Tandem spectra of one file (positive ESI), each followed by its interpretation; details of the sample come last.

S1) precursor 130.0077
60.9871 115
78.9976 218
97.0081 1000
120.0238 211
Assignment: Likely aluminium adduct ion: AlC3H5NO3+. Retention time: 1440 s.

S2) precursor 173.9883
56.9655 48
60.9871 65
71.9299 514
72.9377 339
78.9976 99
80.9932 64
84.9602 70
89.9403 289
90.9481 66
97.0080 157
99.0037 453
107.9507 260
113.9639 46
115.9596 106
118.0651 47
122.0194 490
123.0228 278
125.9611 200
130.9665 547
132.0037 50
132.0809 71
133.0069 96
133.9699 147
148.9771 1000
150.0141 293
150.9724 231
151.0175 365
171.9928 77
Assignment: Reads as inorganic or metal-containing ion. This scan alone may not settle the call. Retention time: 1440 s.

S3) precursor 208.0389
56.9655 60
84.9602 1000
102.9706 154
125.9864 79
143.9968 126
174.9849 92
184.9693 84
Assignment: Reads as inorganic or metal-containing ion. Retention time: 1440 s.

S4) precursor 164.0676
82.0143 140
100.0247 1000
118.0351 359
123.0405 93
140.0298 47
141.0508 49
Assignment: Likely magnesium adduct ion: MgC6H10N3O+. Retention time: 1442 s.

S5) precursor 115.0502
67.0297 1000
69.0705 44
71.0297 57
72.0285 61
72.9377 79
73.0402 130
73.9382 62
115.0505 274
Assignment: Tentative composition C4H7N2O2+. Retention time: 1442 s.
Fragment ions: 67.0297 = C3H3N2+ loss of CH4O2 | 73.0402 = C2H5N2O+ loss of C2H2O | 115.0505 = C4H7N2O2+ (precursor)

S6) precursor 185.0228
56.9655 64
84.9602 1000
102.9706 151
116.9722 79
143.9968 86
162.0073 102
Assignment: Likely calcium adduct ion: CaC5H9N2O3+. Retention time: 1442 s.

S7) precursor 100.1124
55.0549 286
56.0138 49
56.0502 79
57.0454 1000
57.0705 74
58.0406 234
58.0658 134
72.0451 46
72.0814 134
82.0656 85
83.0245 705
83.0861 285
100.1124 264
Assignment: Ion C6H14N+, likely [M+H]+ of C6H13N; structure open. Retention time: 1442 s.

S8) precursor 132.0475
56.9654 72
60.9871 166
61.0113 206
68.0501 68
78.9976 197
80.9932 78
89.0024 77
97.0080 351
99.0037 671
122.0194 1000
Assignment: Tentative composition C5H10NOS+. Some main peaks are unassigned, so the spectrum may be mixed. Retention time: 1443 s.

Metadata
Source: Arabidopsis thaliana
Acquired on: Q Exactive
Study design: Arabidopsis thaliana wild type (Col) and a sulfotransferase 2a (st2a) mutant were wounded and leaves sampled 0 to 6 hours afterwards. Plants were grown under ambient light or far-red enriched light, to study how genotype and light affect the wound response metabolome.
Setting: ambient light
Genotype: wild type (Col)
Method: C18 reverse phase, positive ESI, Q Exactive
Extract: methanol-water (1:1)
Treatment: wounding
Material: leaves
Time: 3 h after wounding
Study: Athaliana WT mutant 0-6h positive mode
MassIVE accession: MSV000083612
